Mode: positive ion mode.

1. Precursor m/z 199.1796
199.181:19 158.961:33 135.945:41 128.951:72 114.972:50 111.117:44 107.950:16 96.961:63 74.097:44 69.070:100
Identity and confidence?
Best ion formula, uncertain: C11H23N2O+. This ion alone may not settle the call. Much of the strong signal is not assigned to this ion. RT = 8.5 min

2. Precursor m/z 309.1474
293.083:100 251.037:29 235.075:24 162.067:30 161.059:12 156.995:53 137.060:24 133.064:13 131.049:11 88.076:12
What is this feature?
The ion is C20H21O3+. This scan alone may not settle the call. Much of the strong signal is not assigned to this ion. RT = 9.0 min

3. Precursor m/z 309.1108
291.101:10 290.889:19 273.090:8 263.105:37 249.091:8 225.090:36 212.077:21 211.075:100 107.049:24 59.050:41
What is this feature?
Mass differences fit CH2O2 to 263.105. Fragment formulas: 291.101 C19H15O3+, 263.105 C18H15O2+, 225.090 C15H13O2+, 211.075 C14H11O2+, 107.049 C7H7O+, 59.050 C3H7O+. C19H17O4+; most likely C19H16O4 as [M+H]+. No structure assigned. Estimated probability 0.81. RT = 7.9 min.
Candidates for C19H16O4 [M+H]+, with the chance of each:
O=C1C=Cc2ccc(O)c(c2)-c2cc(ccc2O)CCC(=O)C1 (in silico) 0.13
O=C1C=CC(=O)Cc2ccc(O)c(c2)-c2cc(ccc2O)CC1 (in silico) 0.04
not listed 0.83

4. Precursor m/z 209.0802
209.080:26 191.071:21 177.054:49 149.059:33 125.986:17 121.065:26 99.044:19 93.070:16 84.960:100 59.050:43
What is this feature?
Mass differences fit H2O to 191.071, CH4O to 177.054, C2H4O2 to 149.059. Peaks explained: 191.071 C11H11O3+, 177.054 C10H9O3+, 149.059 C9H9O2+, 121.065 C8H9O+, 99.044 C5H7O2+, 59.050 C3H7O+. The ion is C11H13O4+. Estimated probability 1.00. RT = 8.1 min.
Candidates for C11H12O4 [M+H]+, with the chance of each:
Sinapaldehyde, COc1cc(C=CC=O)cc(OC)c1O 0.19
Methyl ferulate, COC(=O)C=Cc1ccc(O)c(OC)c1 0.06
not listed 0.75

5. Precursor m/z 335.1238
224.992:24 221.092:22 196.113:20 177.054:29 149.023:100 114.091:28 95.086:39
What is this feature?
[M+Na]+ of C19H20O4; probably Benzyl butyl phthalate, CCCCOC(=O)c1ccccc1C(=O)OCc1ccccc1 or a near isomer. Likely class: Benzene and substituted derivatives. This ion alone may not settle the call. Estimated probability 0.80. RT = 8.9 min

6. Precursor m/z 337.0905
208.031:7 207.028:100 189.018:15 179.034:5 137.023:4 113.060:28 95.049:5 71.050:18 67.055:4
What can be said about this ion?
Assigned ions: 207.028 C10H7O5+, 113.060 C6H9O2+, 71.050 C4H7O+. Best ion formula, uncertain: C16H17O8+. Estimated probability 0.66. RT = 8.0 min

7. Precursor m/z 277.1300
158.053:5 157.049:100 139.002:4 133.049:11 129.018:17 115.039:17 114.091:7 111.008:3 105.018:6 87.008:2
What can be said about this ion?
Fragments with one fitting formula: 115.039 C5H7O3+, 105.018 C3H5O4+. RT = 8.6 min

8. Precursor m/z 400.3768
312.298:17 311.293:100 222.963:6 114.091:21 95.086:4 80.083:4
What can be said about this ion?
Fragment formulas: 311.293 C20H39O2+, 114.091 C6H12NO+, 95.086 C7H11+. [M]+ of C24H50NO3; a weak lead is 2-hydroxyethyl-dimethyl-(2-octadecanoyloxyethyl)azanium, CCCCCCCCCCCCCCCCCC(=O)OCC[N+](C)(C)CCO or something close to it. Estimated probability 0.57. RT = 8.7 min.
Candidates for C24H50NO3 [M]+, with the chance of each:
2-hydroxyethyl-dimethyl-(2-octadecanoyloxyethyl)azanium, CCCCCCCCCCCCCCCCCC(=O)OCC[N+](C)(C)CCO 0.57
not listed 0.43

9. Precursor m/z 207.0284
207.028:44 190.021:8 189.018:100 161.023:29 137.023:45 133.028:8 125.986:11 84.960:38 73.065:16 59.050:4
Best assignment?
Mass differences fit H2O to 189.018, CH2O2 to 161.023. Main product ions: 161.023 C9H5O3+, 137.023 C7H5O3+, 133.028 C8H5O2+. C10H7O5+; most likely C10H6O5 as [M+H]+. No structure assigned. Estimated probability 0.88. RT = 8.0 min.
Candidates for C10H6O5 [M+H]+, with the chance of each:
6-hydroxy-4-oxochromene-3-carboxylic acid, O=C(O)c1coc2ccc(O)cc2c1=O 0.41
7-hydroxy-1,6-benzodioxocine-2,5-dione, O=C1C=CC(=O)Oc2c(O)cccc2O1 0.06
not listed 0.53

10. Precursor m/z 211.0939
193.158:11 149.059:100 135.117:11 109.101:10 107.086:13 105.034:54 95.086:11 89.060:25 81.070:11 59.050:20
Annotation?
Main product ions: 149.059 C9H9O2+, 107.086 C8H11+, 105.034 C7H5O+, 89.060 C4H9O2+, 81.070 C6H9+, 59.050 C3H7O+. [M+H]+ of C11H14O4; best candidate, uncertain: 2-(2-Hydroxyethoxy)ethyl benzoate, O=C(OCCOCCO)c1ccccc1. Likely class: Benzene and substituted derivatives. Estimated probability 0.64. RT = 8.1 min.
Candidates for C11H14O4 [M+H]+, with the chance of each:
2-(2-Hydroxyethoxy)ethyl benzoate, O=C(OCCOCCO)c1ccccc1 0.64
not listed 0.36

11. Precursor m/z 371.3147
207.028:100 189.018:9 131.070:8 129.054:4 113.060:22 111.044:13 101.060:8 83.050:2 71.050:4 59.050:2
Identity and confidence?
The ion is C22H43O4+. This scan alone may not settle the call. Much of the strong signal is not assigned to this ion. RT = 8.2 min

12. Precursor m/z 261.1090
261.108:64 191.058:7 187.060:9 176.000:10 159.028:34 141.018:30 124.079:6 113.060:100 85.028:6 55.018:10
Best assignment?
Fragments with one fitting formula: 85.028 C4H5O2+, 55.018 C3H3O+. RT = 8.8 min

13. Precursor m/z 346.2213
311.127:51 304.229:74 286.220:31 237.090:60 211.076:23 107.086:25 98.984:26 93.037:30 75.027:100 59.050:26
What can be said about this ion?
Best ion formula, uncertain: C17H32NO6+. This scan alone may not settle the call. Much of the strong signal is not assigned to this ion. RT = 8.1 min

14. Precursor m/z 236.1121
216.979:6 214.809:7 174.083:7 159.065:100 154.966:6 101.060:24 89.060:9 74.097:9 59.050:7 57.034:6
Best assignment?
Assigned ions: 159.065 C7H11O4+, 101.060 C5H9O2+, 89.060 C4H9O2+, 59.050 C3H7O+. Likely triacetin, CC(=O)OCC(COC(C)=O)OC(C)=O (C9H14O6, [M+NH4]+). Likely class: Carboxylic acids and derivatives. Estimated probability 0.71. RT = 8.2 min.
Candidates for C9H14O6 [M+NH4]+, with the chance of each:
triacetin, CC(=O)OCC(COC(C)=O)OC(C)=O 0.71
1,1-diacetyloxypropan-2-yl acetate, CC(=O)OC(C)C(OC(C)=O)OC(C)=O 0.06
not listed 0.23

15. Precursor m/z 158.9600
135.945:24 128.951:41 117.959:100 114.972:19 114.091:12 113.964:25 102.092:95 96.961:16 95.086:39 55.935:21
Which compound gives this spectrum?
Reads as inorganic or metal-containing ion. Estimated probability 0.80. RT = 8.6 min

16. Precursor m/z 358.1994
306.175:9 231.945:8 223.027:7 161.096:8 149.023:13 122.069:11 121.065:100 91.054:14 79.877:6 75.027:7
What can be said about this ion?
Main product ions: 161.096 C11H13O+, 149.023 C8H5O3+, 121.065 C8H9O+, 91.054 C7H7+. Best ion formula, uncertain: C21H28NO4+. Estimated probability 0.89. RT = 8.4 min

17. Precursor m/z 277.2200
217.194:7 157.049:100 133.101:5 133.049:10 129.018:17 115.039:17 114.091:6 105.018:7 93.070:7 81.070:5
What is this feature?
Unknown. RT = 8.8 min

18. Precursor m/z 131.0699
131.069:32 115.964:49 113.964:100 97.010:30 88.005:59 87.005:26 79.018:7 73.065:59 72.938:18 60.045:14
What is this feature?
C6H11O3+; most likely C6H10O3 as [M+H]+. No structure assigned. Much of the strong signal is not assigned to this ion. RT = 8.2 min

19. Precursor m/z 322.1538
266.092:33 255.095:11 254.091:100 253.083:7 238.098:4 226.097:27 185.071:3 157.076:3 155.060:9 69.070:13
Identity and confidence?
Mass differences fit C4H8 to 266.092, C5H8 to 254.091. Assigned ions: 266.092 C15H12N3O2+, 254.091 C14H12N3O2+, 226.097 C13H12N3O+. [M+H]+ of C19H19N3O2; best candidate, uncertain: C=CC(C)(C)c1[nH]c2ccccc2c1C=c1nc(O)c(=C)[nH]c1=O. Likely class: Indoles and derivatives. Estimated probability 0.70. RT = 8.9 min.
Candidates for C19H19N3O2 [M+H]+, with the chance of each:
C=CC(C)(C)c1[nH]c2ccccc2c1C=c1nc(O)c(=C)[nH]c1=O 0.70
not listed 0.30

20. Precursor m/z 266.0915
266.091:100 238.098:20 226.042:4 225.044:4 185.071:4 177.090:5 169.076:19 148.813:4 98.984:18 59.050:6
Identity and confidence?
Mass differences fit CO to 238.098. C15H12N3O2+; most likely C15H11N3O2 as [M+H]+. No structure assigned. RT = 8.8 min

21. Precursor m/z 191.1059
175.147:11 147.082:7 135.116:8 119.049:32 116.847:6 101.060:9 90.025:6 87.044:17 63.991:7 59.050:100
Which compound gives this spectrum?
Fragments: 119.049 C8H7O+, 87.044 C4H7O2+, 59.050 C3H7O+. Best ion formula, uncertain: C12H15O2+. Estimated probability 0.81. RT = 8.7 min

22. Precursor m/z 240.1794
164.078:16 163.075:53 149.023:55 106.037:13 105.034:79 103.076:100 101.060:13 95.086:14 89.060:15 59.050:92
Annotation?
Fragments: 103.076 C5H11O2+, 95.086 C7H11+, 89.060 C4H9O2+, 59.050 C3H7O+. Likely Tetraglyme, COCCOCCOCCOCCOC (C10H22O5, [M+NH4]+). Likely class: Organooxygen compounds. Estimated probability 0.77. RT = 8.0 min.
Candidates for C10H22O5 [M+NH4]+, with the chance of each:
Tetraglyme, COCCOCCOCCOCCOC 0.77
not listed 0.23

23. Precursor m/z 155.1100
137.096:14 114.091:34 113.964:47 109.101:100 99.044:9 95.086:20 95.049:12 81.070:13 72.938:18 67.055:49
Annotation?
Not annotated. RT = 8.9 min

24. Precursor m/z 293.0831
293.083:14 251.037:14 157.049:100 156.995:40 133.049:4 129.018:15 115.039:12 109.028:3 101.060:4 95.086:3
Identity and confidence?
Mass differences fit C3H6 to 251.037. Main product ions: 157.049 C7H9O4+, 156.995 C6H5O3S+. Likely 4-((4-Isopropoxyphenyl)sulfonyl)phenol, CC(C)Oc1ccc(S(=O)(=O)c2ccc(O)cc2)cc1 (C15H16O4S, [M+H]+). Likely class: Benzene and substituted derivatives. Estimated probability 0.86. RT = 9.0 min.
Candidates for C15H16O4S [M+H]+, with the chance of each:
4-((4-Isopropoxyphenyl)sulfonyl)phenol, CC(C)Oc1ccc(S(=O)(=O)c2ccc(O)cc2)cc1 0.86
not listed 0.14

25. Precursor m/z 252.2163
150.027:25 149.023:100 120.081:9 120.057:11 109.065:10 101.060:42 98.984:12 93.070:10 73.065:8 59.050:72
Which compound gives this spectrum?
Not annotated. RT = 7.8 min

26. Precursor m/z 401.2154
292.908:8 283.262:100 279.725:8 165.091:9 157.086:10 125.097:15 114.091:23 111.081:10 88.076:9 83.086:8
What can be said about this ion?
The ion is C20H33O8+. This scan alone may not settle the call. Much of the strong signal is not assigned to this ion. RT = 8.4 min

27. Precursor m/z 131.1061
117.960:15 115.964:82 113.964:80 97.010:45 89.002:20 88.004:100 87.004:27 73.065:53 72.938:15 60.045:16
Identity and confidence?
C7H15O2+; most likely C7H14O2 as [M+H]+. No structure assigned. Much of the strong signal is not assigned to this ion. RT = 8.5 min

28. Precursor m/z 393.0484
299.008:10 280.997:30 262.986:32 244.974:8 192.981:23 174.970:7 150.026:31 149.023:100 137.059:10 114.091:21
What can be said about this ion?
Tentative formulas, best first: C15H13N4O7S+ (score 0.24, explains 90%). RT = 8.0 min

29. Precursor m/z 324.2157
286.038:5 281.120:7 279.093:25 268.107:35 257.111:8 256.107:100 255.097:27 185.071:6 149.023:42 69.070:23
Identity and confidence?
Assigned ions: 149.023 C8H5O3+, 69.070 C5H9+. C18H30NO4+; most likely C18H26O4 as [M+NH4]+. No structure assigned. Much of the strong signal is not assigned to this ion. RT = 8.7 min

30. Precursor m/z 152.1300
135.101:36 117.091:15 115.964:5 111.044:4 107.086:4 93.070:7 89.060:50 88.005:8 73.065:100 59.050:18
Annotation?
Fragments with one fitting formula: 93.070 C7H9+. RT = 8.7 min

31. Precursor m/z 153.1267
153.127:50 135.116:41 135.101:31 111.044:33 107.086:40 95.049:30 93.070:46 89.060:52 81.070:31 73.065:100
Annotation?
Mass differences fit H2O to 135.116, C2H6O to 107.086. Main product ions: 93.070 C7H9+, 73.065 C4H9O+. C10H17O+; most likely C10H16O as [M+H]+. No structure assigned. Estimated probability 0.74. RT = 8.3 min.
Candidates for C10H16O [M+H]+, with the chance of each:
1(7),8-p-Menthadien-2-ol, C=C1CCC(C(=C)C)CC1O 0.06
Myrtenol, CC1(C)C2CC=C(CO)C1C2 0.06
Verbenol, CC1=CC(O)C2CC1C2(C)C 0.06
Pinocarveol, C=C1C(O)CC2CC1C2(C)C 0.06
not listed 0.76

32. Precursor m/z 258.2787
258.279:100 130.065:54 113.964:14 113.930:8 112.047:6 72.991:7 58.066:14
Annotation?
Best ion formula, uncertain: C16H36NO+. RT = 8.3 min

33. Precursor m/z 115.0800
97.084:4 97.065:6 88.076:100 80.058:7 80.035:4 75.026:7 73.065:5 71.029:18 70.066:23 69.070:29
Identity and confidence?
Unassigned. RT = 8.7 min

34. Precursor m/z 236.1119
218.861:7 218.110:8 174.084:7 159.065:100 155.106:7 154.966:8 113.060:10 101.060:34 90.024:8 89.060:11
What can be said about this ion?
Assigned ions: 159.065 C7H11O4+, 101.060 C5H9O2+. Likely triacetin, CC(=O)OCC(COC(C)=O)OC(C)=O (C9H14O6, [M+NH4]+). Likely class: Carboxylic acids and derivatives. Estimated probability 0.70. RT = 9.0 min.
Candidates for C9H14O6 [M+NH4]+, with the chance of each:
triacetin, CC(=O)OCC(COC(C)=O)OC(C)=O 0.70
1,1-diacetyloxypropan-2-yl acetate, CC(=O)OC(C)C(OC(C)=O)OC(C)=O 0.06
not listed 0.24

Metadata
The study covers: Bacteria, Fungi
Acquired on: Q Exactive Plus
Run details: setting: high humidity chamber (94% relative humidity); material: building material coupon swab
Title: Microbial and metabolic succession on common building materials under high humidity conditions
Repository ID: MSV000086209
